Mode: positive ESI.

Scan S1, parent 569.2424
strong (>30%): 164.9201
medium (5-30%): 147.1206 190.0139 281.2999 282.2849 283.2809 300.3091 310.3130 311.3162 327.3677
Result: No formula scored well. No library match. RT 629 s.

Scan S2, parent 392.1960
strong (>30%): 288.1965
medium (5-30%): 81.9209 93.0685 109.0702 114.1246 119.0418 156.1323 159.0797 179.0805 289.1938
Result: No formula scored well. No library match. RT 330 s.

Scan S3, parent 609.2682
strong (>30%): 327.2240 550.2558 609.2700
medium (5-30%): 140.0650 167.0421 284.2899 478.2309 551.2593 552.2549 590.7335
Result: Ion formula probably C35H37N4O6+. A better scan would help confirm this. RT 501 s.

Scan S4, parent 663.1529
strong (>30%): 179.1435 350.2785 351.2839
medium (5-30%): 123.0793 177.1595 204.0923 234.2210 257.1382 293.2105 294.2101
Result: No formula scored well. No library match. RT 555 s.

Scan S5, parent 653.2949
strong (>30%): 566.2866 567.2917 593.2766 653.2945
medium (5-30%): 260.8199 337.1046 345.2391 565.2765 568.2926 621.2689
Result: Mass differences fit CH4O to 621.2689, C2H4O2 to 593.2766. The ion is C37H41N4O7+. A better scan would help confirm this. RT 525 s.

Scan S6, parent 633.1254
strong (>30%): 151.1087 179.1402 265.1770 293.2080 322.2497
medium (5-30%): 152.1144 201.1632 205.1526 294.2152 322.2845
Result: No formula scored well. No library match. RT 526 s.

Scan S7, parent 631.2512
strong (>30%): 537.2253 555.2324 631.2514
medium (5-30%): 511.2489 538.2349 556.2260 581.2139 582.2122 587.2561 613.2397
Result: Mass differences fit H2O to 613.2397. Fragments: 613.2397 C34H38NaO9+, 555.2324 C32H36NaO7+, 511.2489 C33H35O5+. Ion formula probably C34H40NaO10+. Confidence 0.60. RT 475 s.

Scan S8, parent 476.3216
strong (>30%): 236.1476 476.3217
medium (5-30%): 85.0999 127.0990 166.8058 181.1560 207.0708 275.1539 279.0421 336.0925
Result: No formula scored well. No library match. RT 273 s.

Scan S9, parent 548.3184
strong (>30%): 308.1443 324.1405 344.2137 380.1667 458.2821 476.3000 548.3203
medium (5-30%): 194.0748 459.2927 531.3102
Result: Ion formula probably C28H47NNaO8+. A better scan would help confirm this. RT 424 s.

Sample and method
Species named by the depositors: Porites
Mass spectrometer: maXis
Method: maXis QTOF
Title: Coral Interface Metabolomics
Tags: Coral
Accession: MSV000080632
